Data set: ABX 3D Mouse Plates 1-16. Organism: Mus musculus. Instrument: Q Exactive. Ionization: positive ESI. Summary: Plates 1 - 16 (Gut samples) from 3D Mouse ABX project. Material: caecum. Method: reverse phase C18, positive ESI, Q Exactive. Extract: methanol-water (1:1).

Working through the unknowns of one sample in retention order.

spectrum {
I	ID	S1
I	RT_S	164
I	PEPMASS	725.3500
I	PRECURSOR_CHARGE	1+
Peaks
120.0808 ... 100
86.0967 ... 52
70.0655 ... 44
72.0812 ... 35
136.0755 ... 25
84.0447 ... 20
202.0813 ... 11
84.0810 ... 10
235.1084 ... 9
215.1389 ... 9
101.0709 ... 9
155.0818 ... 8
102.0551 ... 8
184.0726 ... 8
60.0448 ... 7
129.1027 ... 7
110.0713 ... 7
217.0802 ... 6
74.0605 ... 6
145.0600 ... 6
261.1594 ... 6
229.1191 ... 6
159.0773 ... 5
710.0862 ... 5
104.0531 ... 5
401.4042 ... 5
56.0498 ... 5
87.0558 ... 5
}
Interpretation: By mass alone: 155.0818 C7H11N2O2+, 129.1027 C6H13N2O+, 120.0808 C8H10N+, 110.0713 C5H8N3+, 102.0551 C4H8NO2+, 101.0709 C4H9N2O+, 86.0967 C5H12N+, 84.0810 C5H10N+, 84.0447 C4H6NO+, 74.0605 C3H8NO+, 72.0812 C4H10N+, 70.0655 C4H8N+, 60.0448 C2H6NO+. Commonly read as 120.0808 (phenylalanine immonium), 84.0447 (glutamate or glutamine fragment), 70.0655 (proline immonium), though other structures fit. No formula scored well. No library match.

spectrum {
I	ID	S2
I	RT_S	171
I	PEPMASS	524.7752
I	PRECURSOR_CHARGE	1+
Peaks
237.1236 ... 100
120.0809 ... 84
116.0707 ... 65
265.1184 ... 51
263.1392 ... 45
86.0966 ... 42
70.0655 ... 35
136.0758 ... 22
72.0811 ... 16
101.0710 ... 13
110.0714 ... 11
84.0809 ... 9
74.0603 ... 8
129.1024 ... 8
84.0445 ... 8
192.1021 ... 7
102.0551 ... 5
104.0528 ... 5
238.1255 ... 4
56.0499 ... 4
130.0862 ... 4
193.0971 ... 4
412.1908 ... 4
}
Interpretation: By mass alone: 136.0758 C8H10NO+, 129.1024 C6H13N2O+, 120.0809 C8H10N+, 116.0707 C5H10NO2+, 110.0714 C5H8N3+, 102.0551 C4H8NO2+, 101.0710 C4H9N2O+, 86.0966 C5H12N+, 84.0809 C5H10N+, 84.0445 C4H6NO+, 74.0603 C3H8NO+, 72.0811 C4H10N+, 70.0655 C4H8N+. Commonly read as 136.0758 (tyrosine immonium), 120.0809 (phenylalanine immonium), 86.0966 (leucine or isoleucine immonium), though other structures fit. No formula scored well. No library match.

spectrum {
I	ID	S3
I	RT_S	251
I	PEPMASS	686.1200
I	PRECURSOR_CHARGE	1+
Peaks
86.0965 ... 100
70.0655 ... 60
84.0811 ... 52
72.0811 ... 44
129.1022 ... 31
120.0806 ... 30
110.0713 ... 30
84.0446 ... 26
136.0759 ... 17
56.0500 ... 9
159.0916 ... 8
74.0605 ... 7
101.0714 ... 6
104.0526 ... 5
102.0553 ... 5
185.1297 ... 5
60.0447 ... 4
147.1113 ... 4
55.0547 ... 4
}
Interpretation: By mass alone: 159.0916 C10H11N2+, 136.0759 C8H10NO+, 120.0806 C8H10N+, 110.0713 C5H8N3+, 101.0714 C4H9N2O+, 86.0965 C5H12N+, 84.0811 C5H10N+, 84.0446 C4H6NO+, 74.0605 C3H8NO+, 72.0811 C4H10N+, 70.0655 C4H8N+, 56.0500 C3H6N+. Commonly read as 136.0759 (tyrosine immonium), 120.0806 (phenylalanine immonium), 110.0713 (histidine immonium), though other structures fit. No formula scored well. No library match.
